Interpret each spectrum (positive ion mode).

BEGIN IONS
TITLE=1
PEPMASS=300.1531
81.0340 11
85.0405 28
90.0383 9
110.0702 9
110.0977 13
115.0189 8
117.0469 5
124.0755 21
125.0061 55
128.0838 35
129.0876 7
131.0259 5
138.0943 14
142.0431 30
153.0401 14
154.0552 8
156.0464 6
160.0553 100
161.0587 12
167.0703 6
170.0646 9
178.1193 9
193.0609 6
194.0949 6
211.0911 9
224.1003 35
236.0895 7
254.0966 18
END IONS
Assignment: Small ions: 110.0977 C7H12N+, 85.0405 C3H5N2O+. Formula: undetermined. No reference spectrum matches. It comes off at 63 s.

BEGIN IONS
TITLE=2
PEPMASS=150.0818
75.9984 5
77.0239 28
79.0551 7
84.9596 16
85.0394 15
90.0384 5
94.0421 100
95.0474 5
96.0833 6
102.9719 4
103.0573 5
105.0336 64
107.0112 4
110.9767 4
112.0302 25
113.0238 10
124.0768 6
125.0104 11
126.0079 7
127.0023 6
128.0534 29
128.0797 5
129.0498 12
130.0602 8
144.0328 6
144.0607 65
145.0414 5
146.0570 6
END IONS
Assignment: Formula: undetermined. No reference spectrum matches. It comes off at 64 s.

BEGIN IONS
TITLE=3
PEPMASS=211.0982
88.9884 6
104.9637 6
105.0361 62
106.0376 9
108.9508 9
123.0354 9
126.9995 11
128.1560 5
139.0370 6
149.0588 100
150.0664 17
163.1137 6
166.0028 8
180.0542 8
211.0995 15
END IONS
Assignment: The ion is C11H15O4+. This scan alone may not settle the call. It comes off at 73 s.

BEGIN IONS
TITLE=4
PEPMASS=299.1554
81.0347 12 C5H5O+
85.0393 11 C3H5N2O+
90.0374 18 C3H8NS+
100.0770 4
110.0709 18
110.0975 13 C7H12N+
115.0202 5
120.0820 4
124.0754 18
125.0066 63 C6H5OS+
127.0002 5
128.0831 33 C5H10N3O+
132.0701 7
137.0821 4
138.0914 9 C8H12NO+
142.0418 19
143.0486 6
153.0386 15 C8H9OS+
154.0504 8
160.0556 100 C5H10N3OS+
161.0582 6
181.0801 4
193.0600 6
211.0912 5 C10H15N2OS+ (loss of C3H8N2O)
224.0995 32 C11H16N2OS+•
254.0970 15 C11H16N3O2S+ (loss of C2H7N)
255.1015 7
299.1511 6
END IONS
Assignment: Likely formula C13H22N4O2S ([M+H]+, ion C13H23N4O2S+). Class: Organonitrogen compounds. It comes off at 67 s.

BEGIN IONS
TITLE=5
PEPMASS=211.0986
79.9396 8
83.0232 8
84.0517 10
84.9615 6
105.0350 31 C7H5O+
106.0362 7
106.0775 6
111.0674 11
111.0859 9
112.0598 8
117.0496 7
119.0917 11
122.0625 10
122.0810 7
125.9827 10
134.9423 7
137.0585 7
139.0246 6
141.0271 6
148.0278 10
149.0607 100 C9H9O2+ (loss of C2H6O2)
150.0625 13
171.0191 3
171.0341 5
185.0314 6
188.9957 7
201.0856 6
END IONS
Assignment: Tentative composition C11H15O4+. It comes off at 77 s.
Ranked candidates for C11H14O4 [M+H]+: 2-(2-Hydroxyethoxy)ethyl benzoate, O=C(OCCOCCO)c1ccccc1 (0.43); not listed (0.57)

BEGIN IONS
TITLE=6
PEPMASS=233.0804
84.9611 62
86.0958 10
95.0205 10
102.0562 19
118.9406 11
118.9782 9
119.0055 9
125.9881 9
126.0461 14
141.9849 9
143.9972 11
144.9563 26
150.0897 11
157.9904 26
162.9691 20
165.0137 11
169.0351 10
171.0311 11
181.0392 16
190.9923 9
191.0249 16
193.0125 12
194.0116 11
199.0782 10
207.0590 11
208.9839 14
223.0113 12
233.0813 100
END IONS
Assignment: Small ions: 102.0562 C4H8NO2+. Formula: undetermined. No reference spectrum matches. It comes off at 77 s.

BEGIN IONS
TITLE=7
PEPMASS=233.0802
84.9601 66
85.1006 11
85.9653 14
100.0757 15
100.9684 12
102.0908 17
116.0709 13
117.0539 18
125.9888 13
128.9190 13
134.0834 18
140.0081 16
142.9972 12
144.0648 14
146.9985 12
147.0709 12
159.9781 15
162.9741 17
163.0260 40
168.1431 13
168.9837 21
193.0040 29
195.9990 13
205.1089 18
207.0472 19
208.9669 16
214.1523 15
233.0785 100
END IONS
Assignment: Tentative composition C11H14NaO4+. This ion alone may not settle the call. Much of the strong signal is not assigned to this ion. It comes off at 77 s.

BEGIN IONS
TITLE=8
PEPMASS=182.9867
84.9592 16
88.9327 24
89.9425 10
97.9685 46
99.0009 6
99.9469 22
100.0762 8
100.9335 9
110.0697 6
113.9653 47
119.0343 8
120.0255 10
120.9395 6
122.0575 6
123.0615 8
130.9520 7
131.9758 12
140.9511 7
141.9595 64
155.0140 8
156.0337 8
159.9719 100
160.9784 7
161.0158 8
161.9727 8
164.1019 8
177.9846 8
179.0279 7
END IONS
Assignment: Likely inorganic or metal-containing ion. This scan alone may not settle the call. It comes off at 70 s.

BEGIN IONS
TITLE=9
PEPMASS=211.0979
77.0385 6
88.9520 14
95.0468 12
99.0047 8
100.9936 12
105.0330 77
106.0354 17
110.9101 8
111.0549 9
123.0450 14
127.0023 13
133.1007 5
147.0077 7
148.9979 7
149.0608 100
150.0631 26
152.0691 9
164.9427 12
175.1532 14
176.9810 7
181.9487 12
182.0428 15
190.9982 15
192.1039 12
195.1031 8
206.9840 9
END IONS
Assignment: Likely formula C11H14O4 ([M+H]+, ion C11H15O4+). It comes off at 74 s.

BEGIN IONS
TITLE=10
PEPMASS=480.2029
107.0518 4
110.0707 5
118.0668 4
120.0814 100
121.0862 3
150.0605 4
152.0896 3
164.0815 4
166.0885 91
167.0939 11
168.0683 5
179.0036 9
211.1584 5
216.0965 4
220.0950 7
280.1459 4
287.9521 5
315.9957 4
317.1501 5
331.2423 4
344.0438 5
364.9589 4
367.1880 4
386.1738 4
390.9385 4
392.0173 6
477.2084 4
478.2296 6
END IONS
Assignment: Small ions: 166.0885 C9H12NO2+, 120.0814 C8H10N+. Formula: undetermined. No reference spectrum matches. It comes off at 60 s.

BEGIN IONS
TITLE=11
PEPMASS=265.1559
85.0257 2
93.0686 4
100.0771 18 C5H10NO+
103.0583 4
104.0598 3
107.0499 2
120.0818 100 C8H10N+
121.0863 3
144.1006 2
149.0641 3
166.0880 63 C9H12NO2+ (loss of C5H9NO)
167.0908 5
190.0721 2
200.1297 11 C10H18NO3+ (loss of C4H3N)
218.1412 6
246.1378 19 C14H18N2O2+•
247.1426 3
END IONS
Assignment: [M+H]+ of C14H20N2O3; a weak lead is 2-(5-aminopentanoylamino)-3-phenylpropanoic acid, NCCCCC(=O)NC(Cc1ccccc1)C(=O)O or something close to it. Class: Carboxylic acids and derivatives. It comes off at 66 s.
Ranked candidates for C14H20N2O3 [M+H]+: 2-(5-aminopentanoylamino)-3-phenylpropanoic acid, NCCCCC(=O)NC(Cc1ccccc1)C(=O)O (0.24); 2-(4-aminopentanoylamino)-3-phenylpropanoic acid, CC(N)CCC(=O)NC(Cc1ccccc1)C(=O)O (0.11); 2-[(4-amino-2-methylbutanoyl)amino]-3-phenylpropanoic acid, CC(CCN)C(=O)NC(Cc1ccccc1)C(=O)O (0.04); not listed (0.61)

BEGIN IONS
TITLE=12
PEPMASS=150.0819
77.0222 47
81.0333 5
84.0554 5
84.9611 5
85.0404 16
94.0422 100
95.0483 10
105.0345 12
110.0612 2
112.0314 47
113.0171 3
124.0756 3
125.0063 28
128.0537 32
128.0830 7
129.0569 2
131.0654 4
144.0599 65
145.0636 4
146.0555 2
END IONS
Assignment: Formula: undetermined. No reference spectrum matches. It comes off at 73 s.

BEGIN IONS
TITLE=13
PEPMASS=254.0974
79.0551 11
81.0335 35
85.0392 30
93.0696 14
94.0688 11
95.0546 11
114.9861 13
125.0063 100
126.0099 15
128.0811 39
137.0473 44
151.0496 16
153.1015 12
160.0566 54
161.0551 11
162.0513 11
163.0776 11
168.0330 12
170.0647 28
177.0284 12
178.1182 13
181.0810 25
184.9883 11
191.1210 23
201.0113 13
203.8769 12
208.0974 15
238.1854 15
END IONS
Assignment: Small ions: 85.0392 C3H5N2O+, 79.0551 C6H7+. Ranked ion formulas (unconfirmed): C11H16N3O2S+ 0.35. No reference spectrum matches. It comes off at 71 s.

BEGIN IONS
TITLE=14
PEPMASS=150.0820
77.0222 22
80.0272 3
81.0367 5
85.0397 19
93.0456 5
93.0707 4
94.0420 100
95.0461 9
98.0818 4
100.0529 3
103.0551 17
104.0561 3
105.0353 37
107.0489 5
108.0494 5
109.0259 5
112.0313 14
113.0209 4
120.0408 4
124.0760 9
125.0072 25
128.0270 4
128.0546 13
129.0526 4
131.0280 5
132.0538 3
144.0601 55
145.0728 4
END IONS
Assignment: Formula: undetermined. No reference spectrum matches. It comes off at 64 s.

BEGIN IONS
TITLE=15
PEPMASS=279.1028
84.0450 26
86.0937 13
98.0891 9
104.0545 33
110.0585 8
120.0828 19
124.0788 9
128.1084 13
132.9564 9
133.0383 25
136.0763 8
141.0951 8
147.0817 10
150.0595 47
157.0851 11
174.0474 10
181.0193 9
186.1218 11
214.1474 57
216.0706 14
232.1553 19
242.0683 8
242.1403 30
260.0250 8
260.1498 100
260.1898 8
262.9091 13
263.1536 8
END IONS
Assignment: The ion is C10H19N2O5S+. This scan alone may not settle the call. It comes off at 76 s.

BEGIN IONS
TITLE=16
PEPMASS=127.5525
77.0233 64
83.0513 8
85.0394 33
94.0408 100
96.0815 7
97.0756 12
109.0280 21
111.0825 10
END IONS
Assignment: Formula: undetermined. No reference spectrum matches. It comes off at 66 s.

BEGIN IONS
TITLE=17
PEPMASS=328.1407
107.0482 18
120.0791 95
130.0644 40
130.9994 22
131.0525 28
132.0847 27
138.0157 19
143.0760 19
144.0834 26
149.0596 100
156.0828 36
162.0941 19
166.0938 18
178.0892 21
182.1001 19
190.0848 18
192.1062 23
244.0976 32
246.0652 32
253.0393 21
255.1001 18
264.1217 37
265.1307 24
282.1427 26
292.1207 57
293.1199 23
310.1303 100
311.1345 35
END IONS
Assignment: Likely formula C15H21NO7 ([M+H]+, ion C15H22NO7+). It comes off at 73 s.

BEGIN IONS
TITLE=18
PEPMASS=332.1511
105.0332 21 C7H5O+ benzoyl
120.0828 5
121.0329 2
128.0830 2
149.0609 100 C9H9O2+ (*CCOC(=O)c1ccccc1)
150.0647 15
151.0653 3
166.0774 5
205.9966 2
233.0807 9
246.0697 2
254.1017 2
299.1554 2
END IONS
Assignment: Best structure, with high confidence: Diethylene glycol dibenzoate, O=C(OCCOCCOC(=O)c1ccccc1)c1ccccc1 (C18H18O5, [M+NH4]+). Class: Benzene and substituted derivatives. This scan alone may not settle the call. It comes off at 71 s.
Ranked candidates for C18H18O5 [M+NH4]+: Diethylene glycol dibenzoate, O=C(OCCOCCOC(=O)c1ccccc1)c1ccccc1 (0.91); not listed (0.09)

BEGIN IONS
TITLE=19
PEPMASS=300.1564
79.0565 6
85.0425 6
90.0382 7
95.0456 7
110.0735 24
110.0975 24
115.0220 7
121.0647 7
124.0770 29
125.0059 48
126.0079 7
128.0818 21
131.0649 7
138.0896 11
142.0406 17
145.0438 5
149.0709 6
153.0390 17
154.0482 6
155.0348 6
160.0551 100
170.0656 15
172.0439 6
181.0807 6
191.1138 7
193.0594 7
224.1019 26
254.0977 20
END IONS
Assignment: Small ions: 124.0770 C7H10NO+, 110.0975 C7H12N+. Formula: undetermined. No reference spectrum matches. It comes off at 62 s.

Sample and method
Sample origin: Homo sapiens
Mass spectrometer: maXis
This injection: material: stool; extract: ethanol extraction; clinical group: rotavirus vaccine non-responder; recent antibiotic use: <1 week
Dataset: CMI - UVA Fecal Metabolomics 10.11.2018
Tags: CMI, GNPS, Fecal, Metabolomics
